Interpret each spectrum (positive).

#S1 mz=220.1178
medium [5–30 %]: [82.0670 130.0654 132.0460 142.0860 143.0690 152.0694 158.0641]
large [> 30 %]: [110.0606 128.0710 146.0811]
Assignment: Tentative composition C9H18NO5+. The call may need more than this one scan. Estimated probability 0.84. It comes off at 48 s.
Fragment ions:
146.0811 = C6H12NO3+ (C3H6O2 lost)
142.0860 = C7H12NO2+ (C2H6O3 lost)
130.0654 = C9H8N+ (H10O5 lost)
128.0710 = C6H10NO2+ (C3H8O3 lost)
110.0606 = C6H8NO+ (C3H10O4 lost)

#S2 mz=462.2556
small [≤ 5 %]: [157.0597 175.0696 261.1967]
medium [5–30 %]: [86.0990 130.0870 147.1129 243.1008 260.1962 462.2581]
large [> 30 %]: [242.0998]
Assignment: Ranked ion formulas (unconfirmed): C19H36N5O8+ (67% of fragment height). Small ions: 147.1129 C6H15N2O2+. It comes off at 44 s.

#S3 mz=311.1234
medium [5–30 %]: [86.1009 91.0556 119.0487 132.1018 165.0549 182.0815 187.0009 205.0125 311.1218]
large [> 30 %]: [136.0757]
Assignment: Tentatively Glutamyltyrosine, NC(CCC(=O)NC(Cc1ccc(O)cc1)C(=O)O)C(=O)O or a related isomer (C14H18N2O6, [M+H]+). Likely class: Carboxylic acids and derivatives. Estimated probability 0.56. It comes off at 41 s.
Fragment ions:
311.1218 = C14H19N2O6+ (precursor)
182.0815 = C9H12NO3+ (C5H7NO3 lost)
165.0549 = C9H9O3+ (C5H10N2O3 lost)
136.0757 = C8H10NO+ (C6H9NO5 lost)
132.1018 = C6H14NO2+ (C8H5NO4 lost)
119.0487 = C8H7O+ (C6H12N2O5 lost)

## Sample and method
Organism or sample type: Mus musculus
Acquired on: maXis
Preparation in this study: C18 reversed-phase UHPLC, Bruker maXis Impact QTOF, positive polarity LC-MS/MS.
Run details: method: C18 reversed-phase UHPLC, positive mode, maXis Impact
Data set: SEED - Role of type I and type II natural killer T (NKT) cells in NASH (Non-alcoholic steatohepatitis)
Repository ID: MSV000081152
